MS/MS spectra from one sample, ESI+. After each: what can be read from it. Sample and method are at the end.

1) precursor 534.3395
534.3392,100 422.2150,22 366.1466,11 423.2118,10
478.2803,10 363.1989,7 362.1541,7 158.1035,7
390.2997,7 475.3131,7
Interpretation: No confident formula. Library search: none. Observed at 8.5 min.

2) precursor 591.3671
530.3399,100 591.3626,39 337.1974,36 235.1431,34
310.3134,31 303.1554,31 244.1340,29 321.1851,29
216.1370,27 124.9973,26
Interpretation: No confident formula. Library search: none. Observed at 8.8 min.

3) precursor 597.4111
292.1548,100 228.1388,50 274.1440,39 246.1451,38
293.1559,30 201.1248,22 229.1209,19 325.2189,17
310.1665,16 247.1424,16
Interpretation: Ranked ion formulas (unconfirmed): C32H57N2O8+ (score 0.19, explains 91%). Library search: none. Observed at 9.0 min.

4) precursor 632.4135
251.0909,100 [C13H15O5+] 632.4109,76 [C36H58NO8+ (precursor)] 269.1000,55 [C13H17O6+] 463.2294,37 [C25H35O8+ (C11H23N lost)]
575.3565,29 [C33H51O8+ (C3H7N lost)] 460.2676,19 [C26H38NO6+ (C10H20O2 lost)] 205.0828,18 572.3865,17
233.0771,16 270.1004,14
Interpretation: Best ion formula, uncertain: C36H58NO8+. Observed at 9.0 min.

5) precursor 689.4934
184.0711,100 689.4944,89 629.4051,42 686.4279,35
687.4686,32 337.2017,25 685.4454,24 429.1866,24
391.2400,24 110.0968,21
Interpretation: Fragments with one fitting formula: 110.0968 C7H12N+. No confident formula. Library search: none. Observed at 9.1 min.

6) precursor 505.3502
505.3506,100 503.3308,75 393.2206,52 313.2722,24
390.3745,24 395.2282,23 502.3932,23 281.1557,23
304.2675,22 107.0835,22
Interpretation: No confident formula. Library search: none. Observed at 9.5 min.

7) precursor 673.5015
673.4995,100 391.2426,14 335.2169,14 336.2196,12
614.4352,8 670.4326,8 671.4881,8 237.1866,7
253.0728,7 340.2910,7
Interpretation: Best ion formula, uncertain: C39H70NaO7+. The call may need more than this one scan. Observed at 10.5 min.

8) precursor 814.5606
184.0720,100 323.1116,48 814.5544,40 [C44H81NO10P+ (precursor)] 453.2481,28
313.0930,22 305.1115,21 [C13H22O6P+] 361.1617,21 363.1658,21
362.1563,19 381.1919,16
Interpretation: Best ion formula, uncertain: C44H81NO10P+. Observed at 10.8 min.

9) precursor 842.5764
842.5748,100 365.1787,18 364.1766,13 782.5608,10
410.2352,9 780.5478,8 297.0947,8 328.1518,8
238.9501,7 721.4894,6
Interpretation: No confident formula. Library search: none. Observed at 11.3 min.

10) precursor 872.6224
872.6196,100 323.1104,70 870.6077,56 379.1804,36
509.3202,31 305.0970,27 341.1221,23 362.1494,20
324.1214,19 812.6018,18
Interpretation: Mass differences fit C2H4O2 to 812.6018. No confident formula. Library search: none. Observed at 12.0 min.

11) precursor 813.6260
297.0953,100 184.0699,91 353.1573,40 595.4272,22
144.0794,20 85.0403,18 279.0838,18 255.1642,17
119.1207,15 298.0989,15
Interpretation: Best ion formula, uncertain: C46H87NO8P+. The selected precursor is its M+1 isotope peak. Observed at 12.4 min.

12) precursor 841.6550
297.0953,100 [C14H17O7+] 279.0836,52 [C14H15O6+] 280.0907,21 298.1004,19
703.5104,17 [C42H71O8+ (C10H18 lost)] 539.3557,13 [C30H51O8+] 410.2238,12 207.0978,11
235.0941,10 [C13H15O4+] 337.1430,10 [C21H21O4+]
Interpretation: Best ion formula, uncertain: C52H89O8+. Observed at 12.7 min.

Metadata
Species named by the depositors: Homo sapiens
MS platform: maXis
Preparation in this study: Sputum-derived communities cultured in tubes, sectioned by depth, extracted with solvent; LC-MS/MS on a Bruker maXis.
Run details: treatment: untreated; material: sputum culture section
Dataset: 3D WinCF Tubes
